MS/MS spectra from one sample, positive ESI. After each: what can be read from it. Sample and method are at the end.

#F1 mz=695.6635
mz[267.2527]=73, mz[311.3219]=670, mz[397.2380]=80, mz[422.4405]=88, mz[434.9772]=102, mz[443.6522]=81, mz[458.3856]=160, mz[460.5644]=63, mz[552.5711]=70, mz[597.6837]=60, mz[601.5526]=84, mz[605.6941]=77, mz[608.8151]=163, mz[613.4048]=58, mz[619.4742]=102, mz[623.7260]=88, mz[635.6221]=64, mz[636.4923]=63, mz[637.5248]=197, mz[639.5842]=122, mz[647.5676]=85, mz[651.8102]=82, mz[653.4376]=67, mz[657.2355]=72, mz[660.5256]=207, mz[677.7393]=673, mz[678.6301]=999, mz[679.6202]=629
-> Likely inorganic or metal-containing ion. Confidence 0.65. Eluted at 69.9 min.

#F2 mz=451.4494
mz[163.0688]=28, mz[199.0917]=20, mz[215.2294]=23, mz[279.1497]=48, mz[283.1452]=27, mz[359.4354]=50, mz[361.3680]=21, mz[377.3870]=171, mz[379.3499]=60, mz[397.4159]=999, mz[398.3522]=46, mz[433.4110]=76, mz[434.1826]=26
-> Tentative composition C30H59O2+. Eluted at 70.0 min.

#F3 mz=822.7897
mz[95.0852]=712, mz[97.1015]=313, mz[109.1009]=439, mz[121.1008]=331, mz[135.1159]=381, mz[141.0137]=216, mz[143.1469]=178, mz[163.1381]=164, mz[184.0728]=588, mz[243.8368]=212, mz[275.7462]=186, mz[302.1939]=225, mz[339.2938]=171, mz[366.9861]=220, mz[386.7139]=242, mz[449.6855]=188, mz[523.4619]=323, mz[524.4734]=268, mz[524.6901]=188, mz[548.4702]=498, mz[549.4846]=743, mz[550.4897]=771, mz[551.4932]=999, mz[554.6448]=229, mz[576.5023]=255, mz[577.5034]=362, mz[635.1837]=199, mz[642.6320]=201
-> Fragments with one fitting formula: 135.1159 C10H15+, 121.1008 C9H13+, 109.1009 C8H13+, 97.1015 C7H13+, 95.0852 C7H11+. No confident formula. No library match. Eluted at 70.0 min.

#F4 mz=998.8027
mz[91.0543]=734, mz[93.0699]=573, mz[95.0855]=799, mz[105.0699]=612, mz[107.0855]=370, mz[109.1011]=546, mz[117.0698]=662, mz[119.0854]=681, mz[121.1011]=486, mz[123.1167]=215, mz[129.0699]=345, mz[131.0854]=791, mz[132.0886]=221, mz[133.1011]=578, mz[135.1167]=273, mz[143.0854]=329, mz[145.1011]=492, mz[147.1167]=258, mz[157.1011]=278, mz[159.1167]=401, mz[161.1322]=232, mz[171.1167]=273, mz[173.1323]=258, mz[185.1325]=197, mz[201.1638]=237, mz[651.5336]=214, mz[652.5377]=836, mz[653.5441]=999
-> Tentative composition C65H106NO6+. The selected precursor is its M+2 isotope peak. Confidence 0.84. Eluted at 70.0 min.

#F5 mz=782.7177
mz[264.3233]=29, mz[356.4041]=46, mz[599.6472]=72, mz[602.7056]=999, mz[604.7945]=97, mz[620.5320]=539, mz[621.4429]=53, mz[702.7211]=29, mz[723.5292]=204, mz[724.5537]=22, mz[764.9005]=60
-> Ion formula C48H96NO6+; adduct and structure open. This scan alone may not settle the call. Eluted at 70.1 min.

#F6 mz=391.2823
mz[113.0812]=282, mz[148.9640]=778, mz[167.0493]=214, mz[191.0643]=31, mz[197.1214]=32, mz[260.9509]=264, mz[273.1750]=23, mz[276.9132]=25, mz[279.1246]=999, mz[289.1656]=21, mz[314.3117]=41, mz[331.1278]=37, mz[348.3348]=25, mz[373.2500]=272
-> Tentative composition C24H39O4+. This scan alone may not settle the call. Some main peaks are unassigned, so the spectrum may be mixed. Eluted at 70.1 min.

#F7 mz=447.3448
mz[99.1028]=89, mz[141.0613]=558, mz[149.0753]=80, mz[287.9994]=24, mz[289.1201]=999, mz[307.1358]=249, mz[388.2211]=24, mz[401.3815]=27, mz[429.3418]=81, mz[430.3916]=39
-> Tentative composition C28H47O4+. This scan alone may not settle the call. Some main peaks are unassigned, so the spectrum may be mixed. Eluted at 70.1 min.

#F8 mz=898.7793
mz[311.2224]=22, mz[312.2621]=27, mz[313.2718]=21, mz[551.6223]=236, mz[552.5829]=631, mz[553.5555]=506 (C36H73O3+), mz[599.5612]=321 (C37H75O5+), mz[601.5616]=395, mz[603.5916]=45, mz[623.6190]=26, mz[624.5952]=99, mz[625.5576]=137 (C42H73O3+), mz[863.7841]=58, mz[881.7717]=999, mz[882.5619]=35
-> Tentative composition C57H104NO6+. This scan alone may not settle the call. Confidence 0.73. Eluted at 70.2 min.

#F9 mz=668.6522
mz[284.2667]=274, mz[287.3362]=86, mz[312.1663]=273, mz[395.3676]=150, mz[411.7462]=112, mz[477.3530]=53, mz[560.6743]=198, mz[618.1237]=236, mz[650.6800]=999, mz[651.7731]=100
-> Tentative composition C42H86NO4+. This scan alone may not settle the call. Eluted at 70.2 min.

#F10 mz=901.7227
mz[91.0542]=11, mz[93.0698]=11, mz[95.0855]=47 (C7H11+), mz[97.1012]=14, mz[105.0699]=8, mz[109.1011]=31 (C8H13+), mz[117.0698]=9, mz[119.0854]=9, mz[121.1006]=8, mz[123.1167]=16 (C9H15+), mz[131.0852]=12, mz[137.1324]=10, mz[145.1014]=9, mz[184.0728]=23, mz[239.2368]=41 (C16H31O+), mz[313.2736]=8, mz[351.2289]=141 (C22H32NaO2+), mz[551.5031]=217, mz[552.5092]=8, mz[573.4844]=156, mz[602.5200]=9, mz[623.5022]=177, mz[645.4847]=365 (C41H66NaO4+), mz[646.4883]=17, mz[901.7242]=999 (precursor)
-> Tentative composition C57H98NaO6+. Eluted at 70.2 min.

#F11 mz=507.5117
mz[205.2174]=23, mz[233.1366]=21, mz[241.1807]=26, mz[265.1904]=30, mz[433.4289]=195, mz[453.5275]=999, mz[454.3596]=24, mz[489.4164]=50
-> Tentative composition C34H67O2+. This scan alone may not settle the call. Some main peaks are unassigned, so the spectrum may be mixed. Eluted at 70.3 min.

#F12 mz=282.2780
mz[95.0854]=111 (C7H11+), mz[97.0647]=44 (C6H9O+), mz[97.1011]=157 (C7H13+), mz[100.0756]=67 (C5H10NO+), mz[107.0854]=40 (C8H11+), mz[109.1010]=84 (C8H13+), mz[111.0803]=54 (C7H11O+), mz[111.1167]=107 (C8H15+), mz[114.0911]=121 (C6H12NO+), mz[121.1010]=88 (C9H13+), mz[123.1166]=59 (C9H15+), mz[125.0958]=55 (C8H13O+), mz[128.1067]=95 (C7H14NO+), mz[135.1166]=123 (C10H15+), mz[137.1322]=35 (C10H17+), mz[139.1114]=53 (C9H15O+), mz[142.1223]=67 (C8H16NO+), mz[149.1322]=115 (C11H17+), mz[153.1272]=37 (C10H17O+), mz[156.1380]=50 (C9H18NO+), mz[163.1478]=85, mz[170.1536]=41 (C10H20NO+), mz[177.1634]=61, mz[191.1790]=42, mz[212.2005]=34 (C13H26NO+ loss of C5H10), mz[247.2415]=372 (C18H31+ loss of H2O + NH3), mz[265.2521]=315 (C18H33O+ loss of NH3), mz[282.2787]=999 (precursor)
-> A weak lead: FA 18:1 amide, C18H35NO, [M+H]+. Confidence 0.53. Eluted at 70.3 min.

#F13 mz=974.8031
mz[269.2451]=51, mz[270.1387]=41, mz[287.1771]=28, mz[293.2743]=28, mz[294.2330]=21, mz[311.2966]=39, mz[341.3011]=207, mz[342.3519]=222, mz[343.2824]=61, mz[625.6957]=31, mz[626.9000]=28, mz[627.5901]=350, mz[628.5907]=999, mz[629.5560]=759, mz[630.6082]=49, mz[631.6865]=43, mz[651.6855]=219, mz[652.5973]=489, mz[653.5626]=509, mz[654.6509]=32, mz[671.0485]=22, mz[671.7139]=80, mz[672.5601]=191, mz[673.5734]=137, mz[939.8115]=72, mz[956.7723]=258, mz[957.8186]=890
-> Tentative composition C63H106NO6+. The selected precursor is its M+2 isotope peak. Confidence 0.77. Eluted at 70.3 min.

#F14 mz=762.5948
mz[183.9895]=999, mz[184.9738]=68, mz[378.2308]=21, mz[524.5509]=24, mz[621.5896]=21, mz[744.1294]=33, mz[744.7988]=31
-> Tentative composition C42H85NO8P+. This scan alone may not settle the call. Eluted at 70.4 min.

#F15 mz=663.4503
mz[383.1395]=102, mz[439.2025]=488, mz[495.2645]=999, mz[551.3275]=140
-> Ranked ion formulas (unconfirmed): C42H64O4P+ (score 0.47, explains 100%); C44H59N2O3+ (score 0.28, explains 100%). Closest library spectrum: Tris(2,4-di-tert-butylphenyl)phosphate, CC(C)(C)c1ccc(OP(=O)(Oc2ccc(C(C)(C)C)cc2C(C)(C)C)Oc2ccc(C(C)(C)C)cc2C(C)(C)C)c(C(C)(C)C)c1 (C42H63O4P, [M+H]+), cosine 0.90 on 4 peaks; too weak to name it. Eluted at 70.4 min.

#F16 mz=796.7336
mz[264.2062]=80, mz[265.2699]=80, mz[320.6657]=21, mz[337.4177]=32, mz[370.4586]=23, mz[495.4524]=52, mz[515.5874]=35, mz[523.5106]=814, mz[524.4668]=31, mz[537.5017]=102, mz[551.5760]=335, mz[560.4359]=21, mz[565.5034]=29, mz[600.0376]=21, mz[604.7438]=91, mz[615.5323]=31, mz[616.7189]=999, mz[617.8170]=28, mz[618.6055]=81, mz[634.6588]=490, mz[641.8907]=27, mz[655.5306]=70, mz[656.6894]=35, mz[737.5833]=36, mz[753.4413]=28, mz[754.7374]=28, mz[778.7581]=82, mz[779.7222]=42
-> Tentative composition C49H98NO6+. This scan alone may not settle the call. Eluted at 70.5 min.

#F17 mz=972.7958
mz[91.0542]=999 (C7H7+), mz[93.0699]=471 (C7H9+), mz[95.0854]=535 (C7H11+), mz[105.0698]=621 (C8H9+), mz[107.0854]=271 (C8H11+), mz[109.1012]=347 (C8H13+), mz[117.0698]=458 (C9H9+), mz[119.0854]=672 (C9H11+), mz[121.1011]=262 (C9H13+), mz[123.1168]=164 (C9H15+), mz[129.0697]=186 (C10H9+), mz[131.0855]=427 (C10H11+), mz[133.1010]=536 (C10H13+), mz[135.1168]=126 (C10H15+), mz[143.0851]=250 (C11H11+), mz[145.1011]=301 (C11H13+), mz[147.1166]=226 (C11H15+), mz[157.1011]=254 (C12H13+), mz[159.1167]=209 (C12H15+), mz[161.1317]=150 (C12H17+), mz[171.1163]=194 (C13H15+), mz[175.1478]=119 (C13H19+), mz[185.1316]=117 (C14H17+), mz[199.1469]=90 (C15H19+), mz[203.1788]=420 (C15H23+), mz[269.2255]=122 (C20H29+), mz[341.3050]=258 (C21H41O3+), mz[493.3482]=90 (C36H45O+)
-> C63H106NO6+; most likely C63H102O6 as [M+NH4]+. No structure assigned. Class: Glycerolipids. This scan alone may not settle the call. Confidence 0.91. Eluted at 70.5 min.

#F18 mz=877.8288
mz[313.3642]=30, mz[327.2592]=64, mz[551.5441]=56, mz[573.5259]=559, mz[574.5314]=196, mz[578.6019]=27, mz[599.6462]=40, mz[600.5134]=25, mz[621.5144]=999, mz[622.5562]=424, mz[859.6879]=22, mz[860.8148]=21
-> Tentative composition C55H109N2O5+. This ion alone may not settle the call. Eluted at 70.6 min.

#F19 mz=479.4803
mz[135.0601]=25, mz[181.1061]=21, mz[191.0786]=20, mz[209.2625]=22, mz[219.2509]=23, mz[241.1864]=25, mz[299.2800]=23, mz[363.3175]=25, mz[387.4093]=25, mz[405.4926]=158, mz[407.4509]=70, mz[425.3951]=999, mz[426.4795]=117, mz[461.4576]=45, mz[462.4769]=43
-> Tentative composition C32H63O2+. This scan alone may not settle the call. Some main peaks are unassigned, so the spectrum may be mixed. Eluted at 70.7 min.

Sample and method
Sample origin: Mus musculus
Mass spectrometer: LTQ Orbitrap Velos
Preparation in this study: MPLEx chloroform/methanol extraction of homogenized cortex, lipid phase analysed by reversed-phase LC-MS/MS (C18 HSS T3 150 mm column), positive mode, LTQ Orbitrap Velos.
Extract: MPLEx chloroform/methanol, lipid phase
Time: 1 days
Treatment: West Nile virus E218A mutant
Strain: C57BL/6J
Material: brain cortex
Method: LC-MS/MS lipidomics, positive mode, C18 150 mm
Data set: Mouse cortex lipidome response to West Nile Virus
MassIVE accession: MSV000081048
